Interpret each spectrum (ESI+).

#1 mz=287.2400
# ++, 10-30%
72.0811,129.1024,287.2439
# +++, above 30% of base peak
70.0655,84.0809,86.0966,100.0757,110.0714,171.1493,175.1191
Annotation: By mass alone: 86.0966 C5H12N+, 84.0809 C5H10N+, 72.0811 C4H10N+, 70.0655 C4H8N+. Often a marker: 86.0966 (leucine or isoleucine immonium), 84.0809 (lysine or pipecolate immonium), 70.0655 (proline immonium); isomers are possible. Retention time: 0.3 min.

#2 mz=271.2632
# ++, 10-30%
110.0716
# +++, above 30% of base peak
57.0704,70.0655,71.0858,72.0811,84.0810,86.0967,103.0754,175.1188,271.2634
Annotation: By mass alone: 103.0754 C5H11O2+, 71.0858 C5H11+, 70.0655 C4H8N+, 57.0704 C4H9+. Often a marker: 70.0655 (proline immonium); isomers are possible. Retention time: 1.0 min.

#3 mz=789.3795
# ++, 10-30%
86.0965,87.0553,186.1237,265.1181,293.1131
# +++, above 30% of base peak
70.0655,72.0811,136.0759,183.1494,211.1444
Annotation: By mass alone: 136.0759 C8H10NO+, 87.0553 C3H7N2O+, 86.0965 C5H12N+, 72.0811 C4H10N+, 70.0655 C4H8N+. Often a marker: 136.0759 (tyrosine immonium), 86.0965 (leucine or isoleucine immonium), 70.0655 (proline immonium); isomers are possible. Retention time: 2.7 min.

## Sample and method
Sample origin: Mus musculus
Acquired on: Q Exactive
Sample metadata: material: caecum; extract: methanol-water (1:1); method: reverse phase C18, positive ESI, Q Exactive
Dataset: ABX 3D Mouse Plates 1-16
MassIVE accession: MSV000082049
